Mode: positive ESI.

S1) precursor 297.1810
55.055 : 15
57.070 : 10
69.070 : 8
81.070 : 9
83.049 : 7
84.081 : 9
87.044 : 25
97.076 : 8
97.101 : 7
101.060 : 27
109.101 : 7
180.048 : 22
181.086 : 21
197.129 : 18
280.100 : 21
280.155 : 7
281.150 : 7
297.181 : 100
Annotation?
Ion formula probably C15H25N2O4+. Eluted at 96 s.
Annotated peaks: 55.055 C4H7+; 57.070 C4H9+; 69.070 C5H9+; 81.070 C6H9+; 83.049 C5H7O+; 84.081 C5H10N+; 87.044 C4H7O2+; 97.076 C5H9N2+; 97.101 C7H13+; 101.060 C5H9O2+; 109.101 C8H13+; 181.086 C10H13O3+; 197.129 C10H17N2O2+; 280.155 C15H22NO4+; 281.150 C14H21N2O4+; 297.181 C15H25N2O4+ (precursor)

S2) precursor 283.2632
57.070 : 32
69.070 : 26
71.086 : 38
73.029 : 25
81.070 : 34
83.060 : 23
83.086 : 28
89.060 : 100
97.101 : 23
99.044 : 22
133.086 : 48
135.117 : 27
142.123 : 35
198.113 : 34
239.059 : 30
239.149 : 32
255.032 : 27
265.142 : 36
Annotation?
By mass alone: 99.044 C5H7O2+, 97.101 C7H13+, 89.060 C4H9O2+, 83.086 C6H11+, 83.060 C4H7N2+, 81.070 C6H9+, 73.029 C3H5O2+, 71.086 C5H11+, 69.070 C5H9+, 57.070 C4H9+. Often a marker: 89.060 (polyethylene glycol unit); isomers are possible. No formula scored well. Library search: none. Eluted at 95 s.

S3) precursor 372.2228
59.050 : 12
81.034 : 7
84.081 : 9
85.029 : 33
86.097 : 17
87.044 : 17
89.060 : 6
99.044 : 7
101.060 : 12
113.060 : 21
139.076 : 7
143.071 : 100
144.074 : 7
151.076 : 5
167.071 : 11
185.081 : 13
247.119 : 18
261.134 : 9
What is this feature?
Ion formula probably C15H34NO9+. Eluted at 93 s.
Possible structures for C15H30O9 [M+NH4]+ (probability): 0.14 CC(O)COCC1OC(O)C(OCC(C)O)C(OCC(C)O)C1O; 0.86 not listed
Annotated peaks: 59.050 C3H7O+; 81.034 C5H5O+; 85.029 C4H5O2+; 87.044 C4H7O2+; 89.060 C4H9O2+; 99.044 C5H7O2+; 101.060 C5H9O2+; 113.060 C6H9O2+; 139.076 C8H11O2+; 143.071 C7H11O3+; 151.076 C9H11O2+; 167.071 C9H11O3+; 185.081 C9H13O4+; 261.134 C12H21O6+

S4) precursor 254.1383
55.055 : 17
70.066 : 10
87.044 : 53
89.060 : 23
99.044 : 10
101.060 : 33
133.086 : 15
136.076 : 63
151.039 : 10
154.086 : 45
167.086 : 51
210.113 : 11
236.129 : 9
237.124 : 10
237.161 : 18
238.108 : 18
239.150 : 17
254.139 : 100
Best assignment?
Ion formula probably C13H20NO4+. Eluted at 93 s.
Annotated peaks: 55.055 C4H7+; 70.066 C4H8N+; 87.044 C4H7O2+; 89.060 C4H9O2+; 99.044 C5H7O2+; 101.060 C5H9O2+; 133.086 C6H13O3+; 136.076 C8H10NO+; 151.039 C8H7O3+; 154.086 C8H12NO2+; 210.113 C11H16NO3+; 236.129 C13H18NO3+; 238.108 C12H16NO4+; 254.139 C13H20NO4+ (precursor)

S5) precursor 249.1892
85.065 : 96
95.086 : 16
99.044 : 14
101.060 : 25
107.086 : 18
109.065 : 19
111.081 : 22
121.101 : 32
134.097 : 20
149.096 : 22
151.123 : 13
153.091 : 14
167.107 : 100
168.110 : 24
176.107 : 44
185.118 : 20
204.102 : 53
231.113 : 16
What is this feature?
No formula scored well. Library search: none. Eluted at 96 s.

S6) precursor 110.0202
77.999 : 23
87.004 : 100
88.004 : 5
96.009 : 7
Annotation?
Likely magnesium adduct ion: MgC2H4N3O+. A better scan would help confirm this. Eluted at 93 s.

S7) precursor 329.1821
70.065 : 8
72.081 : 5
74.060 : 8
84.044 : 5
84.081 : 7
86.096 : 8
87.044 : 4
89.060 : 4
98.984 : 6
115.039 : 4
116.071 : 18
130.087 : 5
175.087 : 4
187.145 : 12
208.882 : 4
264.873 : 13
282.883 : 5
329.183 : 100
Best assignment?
Ion formula probably C14H25N4O5+. A better scan would help confirm this. Eluted at 96 s.
Annotated peaks: 70.065 C4H8N+; 72.081 C4H10N+; 74.060 C3H8NO+; 84.044 C4H6NO+; 84.081 C5H10N+; 86.096 C5H12N+; 87.044 C4H7O2+; 89.060 C4H9O2+; 115.039 C5H7O3+; 116.071 C5H10NO2+; 130.087 C6H12NO2+; 175.087 C10H11N2O+; 187.145 C9H19N2O2+; 329.183 C14H25N4O5+ (precursor)

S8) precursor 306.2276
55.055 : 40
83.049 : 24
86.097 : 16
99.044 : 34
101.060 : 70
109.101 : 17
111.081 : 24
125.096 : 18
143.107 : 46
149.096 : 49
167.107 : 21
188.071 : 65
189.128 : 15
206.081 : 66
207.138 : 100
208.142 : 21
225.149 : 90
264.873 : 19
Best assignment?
Likely formula C15H28O5 ([M+NH4]+, ion C15H32NO5+). Eluted at 97 s.
Annotated peaks: 55.055 C4H7+; 83.049 C5H7O+; 99.044 C5H7O2+; 101.060 C5H9O2+; 109.101 C8H13+; 111.081 C7H11O+; 125.096 C8H13O+; 143.107 C8H15O2+; 149.096 C10H13O+; 167.107 C10H15O2+; 189.128 C13H17O+; 207.138 C13H19O2+; 225.149 C13H21O3+

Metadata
Species: Homo sapiens
Instrument: Q Exactive
Study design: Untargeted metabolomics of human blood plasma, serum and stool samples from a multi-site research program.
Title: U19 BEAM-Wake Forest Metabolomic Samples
Tags: Serum, Plasma, Fecal
Repository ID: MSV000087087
